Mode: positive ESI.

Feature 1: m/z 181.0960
(97.9672, 29)
(98.0586, 6) C5H8NO+
(113.9629, 5)
(114.0895, 5) C6H12NO+
(116.9706, 7)
(125.0698, 100) C6H9N2O+
(126.9652, 4)
(153.0649, 4) C7H9N2O2+
(153.1010, 26) C8H13N2O+
(181.0963, 90) precursor
Annotation: Tentative composition C9H13N2O2+. This scan alone may not settle the call. (p = 0.81). Observed at 3.2 min.

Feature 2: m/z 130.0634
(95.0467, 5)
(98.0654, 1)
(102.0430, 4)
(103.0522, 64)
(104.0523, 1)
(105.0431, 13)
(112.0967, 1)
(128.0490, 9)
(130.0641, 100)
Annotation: Mass differences fit HCN to 103.0522. Formula candidates: C9H8N+, score 0.77. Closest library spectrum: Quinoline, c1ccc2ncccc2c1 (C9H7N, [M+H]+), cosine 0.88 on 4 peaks; too weak to name it. Observed at 3.6 min.

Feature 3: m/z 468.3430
(153.1262, 52) C10H17O+
(154.1581, 34) C10H20N+
(203.1380, 33) C9H19N2O3+
(225.1960, 33) C13H25N2O+
(238.2160, 97) C15H28NO+
(266.2118, 49) C16H28NO2+
(271.2017, 35) C14H27N2O3+
(327.2643, 50)
(440.3474, 100) C24H46N3O4+
(441.3514, 35)
Annotation: [M+H]+ of C25H45N3O5; a weak lead is Xefoampeptide D, CCCCCC1CC(=O)NC(CC(C)C)C(=O)NC(CC(C)C)C(=O)NC(C(C)C)C(=O)O1 or something close to it. Likely class: Peptidomimetics. (p = 0.51). Observed at 10.2 min.
Candidates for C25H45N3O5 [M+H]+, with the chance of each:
  13% Xefoampeptide D, CCCCC1CC(=O)NC(CC(C)C)C(=O)NC(CC(C)C)C(=O)NC(C(C)(C)C)C(=O)O1
  9% CCCCCCCC1CC(=O)NC(CC(C)C)C(=O)NC(CC(C)C)C(=O)NC(C)C(=O)O1 (in silico)
  78% other

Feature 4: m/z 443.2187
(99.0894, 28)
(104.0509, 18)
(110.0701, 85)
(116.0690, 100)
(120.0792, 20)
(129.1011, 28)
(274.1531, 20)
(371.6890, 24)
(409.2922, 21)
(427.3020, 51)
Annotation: Fragments with one fitting formula: 116.0690 C5H10NO2+, 99.0894 C5H11N2+. Observed at 4.3 min.

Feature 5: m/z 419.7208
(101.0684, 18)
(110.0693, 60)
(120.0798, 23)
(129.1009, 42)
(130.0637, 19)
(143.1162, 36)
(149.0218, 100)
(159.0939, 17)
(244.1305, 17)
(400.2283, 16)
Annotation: Fragments with one fitting formula: 101.0684 C4H9N2O+. Observed at 3.5 min.

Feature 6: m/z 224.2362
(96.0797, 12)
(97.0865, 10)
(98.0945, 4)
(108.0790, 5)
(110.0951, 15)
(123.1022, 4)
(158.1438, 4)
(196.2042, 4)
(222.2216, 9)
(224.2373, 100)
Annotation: Tentative composition C15H30N+. Observed at 8.1 min.

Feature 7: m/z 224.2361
(96.0790, 10) C6H10N+
(97.0861, 10)
(98.0936, 6) C6H12N+
(108.0787, 2)
(110.0950, 15) C7H12N+
(111.0973, 3)
(196.2052, 4) C13H26N+
(206.0839, 4)
(222.2211, 8)
(224.2370, 100) precursor
Annotation: Tentative composition C15H30N+. This scan alone may not settle the call. (p = 0.73). Observed at 8.0 min.

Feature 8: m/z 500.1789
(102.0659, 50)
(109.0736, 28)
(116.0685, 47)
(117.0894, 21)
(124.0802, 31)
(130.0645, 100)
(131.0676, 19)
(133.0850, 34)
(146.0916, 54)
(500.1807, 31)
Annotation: Fragments with one fitting formula: 116.0685 C5H10NO2+. Observed at 7.9 min.

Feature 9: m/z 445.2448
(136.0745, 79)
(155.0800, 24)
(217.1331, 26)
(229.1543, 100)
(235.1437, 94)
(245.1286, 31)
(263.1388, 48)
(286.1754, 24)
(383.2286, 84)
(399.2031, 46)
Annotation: Mass differences fit C2H6O to 399.2031. Observed at 6.1 min.

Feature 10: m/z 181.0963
(95.0842, 4) C7H11+
(95.9707, 3)
(97.0748, 4)
(97.9672, 10)
(98.0581, 11) C5H8NO+
(125.0695, 100) C6H9N2O+
(126.0717, 7)
(153.0671, 3)
(153.1004, 12) C8H13N2O+
(181.0970, 75) precursor
Annotation: Tentative composition C9H13N2O2+. This scan alone may not settle the call. (p = 0.89). Observed at 3.5 min.

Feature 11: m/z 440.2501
(99.0899, 10) C5H11N2+
(110.0699, 19) C5H8N3+
(116.0692, 19) C5H10NO2+
(129.1008, 10) C6H13N2O+
(147.0751, 32) C5H11N2O3+
(169.1334, 17) C9H17N2O+
(244.1288, 100)
(245.1309, 12)
(409.2916, 16)
(427.3019, 31)
Annotation: Tentative composition C20H34N5O6+. (p = 0.67). Observed at 4.5 min.
Candidates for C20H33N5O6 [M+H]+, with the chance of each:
  19% CC(C)C(NC(=O)C1CCCN1)C(=O)N1CCCC1C(=O)NC(CCC(N)=O)C(=O)O (in silico)
  81% other

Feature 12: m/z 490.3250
(119.0831, 2)
(154.0831, 2)
(208.2048, 2) C14H26N+
(306.2026, 8)
(373.2821, 7)
(390.3214, 2)
(419.2861, 20)
(420.2899, 4)
(441.3520, 2)
(490.3244, 100) precursor
Annotation: Likely formula C25H45N3O5 ([M+Na]+, ion C25H45N3NaO5+). This scan alone may not settle the call. (p = 0.72). Observed at 10.2 min.

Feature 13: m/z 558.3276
(126.0535, 3)
(171.1491, 4) C9H19N2O+
(195.1124, 3)
(199.1437, 4)
(263.1387, 43)
(264.1419, 6)
(360.1914, 100) C19H26N3O4+
(361.1945, 21)
(362.1971, 3)
Annotation: Likely CC(C)C(N)C(=O)NC(C(=O)N1CCCC1C(=O)N1CCCC1C(=O)NC(Cc1ccccc1)C(=O)O)C(C)C or a close isomer (C29H43N5O6, [M+H]+). Likely class: Polypeptides. (p = 0.79). Observed at 5.2 min.
Candidates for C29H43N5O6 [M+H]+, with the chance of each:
  79% CC(C)C(N)C(=O)NC(C(=O)N1CCCC1C(=O)N1CCCC1C(=O)NC(Cc1ccccc1)C(=O)O)C(C)C
  21% other

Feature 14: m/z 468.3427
(153.1264, 46) C10H17O+
(154.1576, 58) C10H20N+
(203.1380, 49) C9H19N2O3+
(238.2158, 100) C15H28NO+
(256.2255, 32) C15H30NO2+
(266.2101, 43) C16H28NO2+
(271.2025, 36)
(327.2635, 48)
(355.0787, 29)
(440.3486, 98) C24H46N3O4+
Annotation: [M+H]+ of C25H45N3O5; a weak lead is Xefoampeptide D, CCCCCC1CC(=O)NC(CC(C)C)C(=O)NC(CC(C)C)C(=O)NC(C(C)C)C(=O)O1 or something close to it. Likely class: Peptidomimetics. (p = 0.51). Observed at 10.2 min.
Candidates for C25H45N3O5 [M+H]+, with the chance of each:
  13% Xefoampeptide D, CCCCC1CC(=O)NC(CC(C)C)C(=O)NC(CC(C)C)C(=O)NC(C(C)(C)C)C(=O)O1
  9% CCCCCCCC1CC(=O)NC(CC(C)C)C(=O)NC(CC(C)C)C(=O)NC(C)C(=O)O1 (in silico)
  78% other

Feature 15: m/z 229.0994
(97.0741, 3)
(98.0584, 5) C5H8NO+
(125.0696, 81) C6H9N2O+
(126.0737, 7)
(153.0647, 3)
(153.1008, 17) C8H13N2O+
(181.0969, 100) C9H13N2O2+
(182.1004, 9)
Annotation: [M+H]+ of C10H16N2O2S; a weak lead is cyclo(methionylpropyl), CSCCC1NC(=O)C2CCCN2C1=O or something close to it. (p = 0.59). Observed at 3.2 min.
Candidates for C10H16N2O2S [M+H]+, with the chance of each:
  59% cyclo(methionylpropyl), CSCCC1NC(=O)C2CCCN2C1=O
  41% other

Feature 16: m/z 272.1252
(95.0825, 78)
(96.0792, 62)
(97.0992, 50) C7H13+
(100.0742, 71) C5H10NO+
(109.1000, 34) C8H13+
(159.0426, 100) C10H7O2+
(236.1986, 38)
(240.2323, 34)
(258.2437, 33)
(272.1263, 59)
Annotation: Likely formula C14H19NO3 ([M+Na]+, ion C14H19NNaO3+). Another ion of the same compound would help confirm this. (p = 0.70). Observed at 6.6 min.

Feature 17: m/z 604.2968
(136.0745, 31) C8H10NO+
(169.1337, 33) C9H17N2O+
(197.1282, 24)
(227.1024, 40)
(233.1281, 34)
(261.1230, 48)
(326.1705, 50)
(360.1913, 25)
(489.2341, 61) C24H33N4O7+
(604.2978, 100) precursor
Annotation: Likely beta-casochemotide-1, CC(C)C(NC(=O)C1CCCN1C(=O)C(N)Cc1ccc(O)cc1)C(=O)NC(CCC(=O)O)C(=O)N1CCCC1C(=O)O or a close isomer (C29H41N5O9, [M+H]+). Likely class: Polypeptides. (p = 0.73). Observed at 4.1 min.
Candidates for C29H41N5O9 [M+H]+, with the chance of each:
  73% beta-casochemotide-1, CC(C)C(NC(=O)C1CCCN1C(=O)C(N)Cc1ccc(O)cc1)C(=O)NC(CCC(=O)O)C(=O)N1CCCC1C(=O)O
  27% other

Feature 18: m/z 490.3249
(154.0827, 1) C6H13NNaO2+
(239.2208, 2)
(306.2033, 5)
(373.2819, 6)
(374.2870, 1)
(419.2861, 23)
(420.2917, 4)
(441.3505, 3)
(442.3596, 1)
(490.3242, 100) precursor
Annotation: Likely formula C25H45N3O5 ([M+Na]+, ion C25H45N3NaO5+). (p = 0.70). Observed at 10.2 min.

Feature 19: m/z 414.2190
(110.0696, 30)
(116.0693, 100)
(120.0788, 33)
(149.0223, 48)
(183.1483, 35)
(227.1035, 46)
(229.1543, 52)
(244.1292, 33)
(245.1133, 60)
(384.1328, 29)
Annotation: Fragments with one fitting formula: 116.0693 C5H10NO2+. Observed at 5.6 min.

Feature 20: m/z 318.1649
(110.0701, 34) C5H8N3+
(120.0791, 89) C8H10N+
(125.0695, 33) C6H9N2O+
(129.1009, 64) C6H13N2O+
(199.1148, 40)
(217.1332, 32)
(227.1161, 70)
(244.1646, 97) C11H22N3O3+
(255.1128, 30)
(300.1707, 100)
Annotation: Tentative composition C13H24N3O6+. (p = 0.60). Observed at 3.4 min.

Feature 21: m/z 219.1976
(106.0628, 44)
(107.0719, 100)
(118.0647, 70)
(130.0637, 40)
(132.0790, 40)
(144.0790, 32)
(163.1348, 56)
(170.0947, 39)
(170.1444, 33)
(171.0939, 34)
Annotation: Mass differences fit C4H8 to 163.1348. Observed at 9.4 min.

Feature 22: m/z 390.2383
(105.0679, 46) C8H9+
(110.0702, 67) C5H8N3+
(116.0673, 100)
(121.0829, 46)
(149.0231, 97) C8H5O3+
(172.1150, 82)
(229.1554, 56) C16H21O+
(302.1631, 53) C20H20N3+
(319.1806, 49) C21H23N2O+
(347.1808, 58)
Annotation: Tentative composition C21H32N3O4+. This scan alone may not settle the call. (p = 0.76). Observed at 6.4 min.

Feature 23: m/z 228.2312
(95.0833, 4) C7H11+
(97.0994, 5) C7H13+
(97.9660, 5)
(98.0942, 4) C6H12N+
(102.0892, 20) C5H12NO+
(103.0922, 4)
(116.1068, 5) C6H14NO+
(128.9379, 4)
(130.1210, 4) C7H16NO+
(228.2323, 100) precursor
Annotation: Tentative composition C14H30NO+. (p = 0.72). Observed at 10.9 min.
Candidates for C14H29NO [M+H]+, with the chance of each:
  26% Tetradecanamide, CCCCCCCCCCCCCC(N)=O
  8% NN-Dimethyllauramide, CCCCCCCCCCCC(=O)N(C)C
  3% CC(=O)NCCCCCCCCCC(C)C (in silico)
  63% other

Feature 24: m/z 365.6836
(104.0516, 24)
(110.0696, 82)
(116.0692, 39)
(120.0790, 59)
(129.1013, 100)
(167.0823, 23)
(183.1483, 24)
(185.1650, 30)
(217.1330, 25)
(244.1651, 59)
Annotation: Fragments with one fitting formula: 116.0692 C5H10NO2+. Observed at 4.3 min.

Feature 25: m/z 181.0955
(95.9694, 7)
(97.0736, 6) C5H9N2+
(97.9668, 44)
(98.0584, 10) C5H8NO+
(112.1110, 6)
(113.9625, 10)
(115.0512, 7)
(125.0694, 100) C6H9N2O+
(153.1008, 14) C8H13N2O+
(181.0976, 94)
Annotation: Tentative composition C9H13N2O2+. This scan alone may not settle the call. (p = 0.81). Observed at 3.2 min.

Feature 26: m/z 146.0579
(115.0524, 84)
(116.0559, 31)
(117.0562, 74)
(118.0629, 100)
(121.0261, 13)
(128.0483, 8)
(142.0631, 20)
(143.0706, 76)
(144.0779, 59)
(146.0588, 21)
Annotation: The ion is C9H8NO+. This scan alone may not settle the call. Some main peaks are unassigned, so the spectrum may be mixed. Observed at 1.7 min.

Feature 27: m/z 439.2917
(104.0507, 37)
(116.0695, 22) C5H10NO2+
(120.0795, 26) C8H10N+
(129.1009, 35) C6H13N2O+
(183.1486, 29) C10H19N2O+
(211.1449, 28) C16H19+
(229.1545, 100)
(233.0956, 21) C17H13O+
(244.1652, 47)
(326.2068, 64)
Annotation: Likely formula C22H38N4O5 ([M+H]+, ion C22H39N4O5+). Likely class: Polypeptides. This scan alone may not settle the call. (p = 0.85). Observed at 4.9 min.

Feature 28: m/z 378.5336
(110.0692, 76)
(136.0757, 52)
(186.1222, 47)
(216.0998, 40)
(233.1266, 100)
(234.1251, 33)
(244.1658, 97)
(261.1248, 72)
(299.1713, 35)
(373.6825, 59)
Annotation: No annotation. Observed at 3.4 min.

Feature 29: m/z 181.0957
(97.9665, 29)
(98.0563, 8)
(100.9300, 6)
(113.9634, 10)
(125.0690, 100) C6H9N2O+
(126.0753, 14)
(153.0636, 5) C7H9N2O2+
(153.1016, 16) C8H13N2O+
(178.1355, 8)
(181.0975, 89)
Annotation: Tentative composition C9H13N2O2+. This scan alone may not settle the call. (p = 0.80). Observed at 3.3 min.

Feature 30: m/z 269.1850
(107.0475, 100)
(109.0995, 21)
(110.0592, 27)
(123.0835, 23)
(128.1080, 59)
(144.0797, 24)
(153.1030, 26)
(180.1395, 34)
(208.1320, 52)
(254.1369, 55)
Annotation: No confident match or formula. Observed at 5.9 min.

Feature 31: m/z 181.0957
(95.0835, 5) C7H11+
(97.0740, 5) C5H9N2+
(97.9666, 22)
(98.0574, 5) C5H8NO+
(100.9306, 8)
(113.9613, 6)
(114.0534, 5) C5H8NO2+
(125.0694, 100) C6H9N2O+
(153.1020, 11) C8H13N2O+
(181.0970, 99) precursor
Annotation: Tentative composition C9H13N2O2+. This scan alone may not settle the call. (p = 0.80). Observed at 3.3 min.

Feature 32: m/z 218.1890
(106.0637, 22) C7H8N+
(107.0707, 5)
(117.0557, 4)
(118.0636, 100) C8H8N+
(119.0707, 35)
(120.0785, 12) C8H10N+
(132.0796, 11) C9H10N+
(134.0949, 3)
(162.1267, 3)
(218.1897, 71) precursor
Annotation: Likely formula C15H23N ([M+H]+, ion C15H24N+). Likely class: Pyridines and derivatives. (p = 0.85). Observed at 8.4 min.
Candidates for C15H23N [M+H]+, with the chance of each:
  21% 2-[(E)-dec-1-enyl]pyridine, CCCCCCCCC=Cc1ccccn1
  4% 2,6-Decamethylene pyridine, c1cc2nc(c1)CCCCCCCCCC2
  75% other

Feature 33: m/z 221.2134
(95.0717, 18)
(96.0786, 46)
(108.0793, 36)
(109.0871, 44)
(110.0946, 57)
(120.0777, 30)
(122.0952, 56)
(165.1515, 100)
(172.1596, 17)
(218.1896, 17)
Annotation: Mass differences fit C4H8 to 165.1515. Observed at 8.3 min.

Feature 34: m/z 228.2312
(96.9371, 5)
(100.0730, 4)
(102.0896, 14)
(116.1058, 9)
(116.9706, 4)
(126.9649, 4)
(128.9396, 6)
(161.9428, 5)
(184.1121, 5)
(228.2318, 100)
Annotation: Tentative composition C14H30NO+. Observed at 10.9 min.

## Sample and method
Sample origin: Xenorhabdus
Instrument: impact
Preparation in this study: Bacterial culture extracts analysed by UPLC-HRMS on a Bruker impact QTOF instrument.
Study: Xenorhabdus Photorhabdus GoetheUni
MassIVE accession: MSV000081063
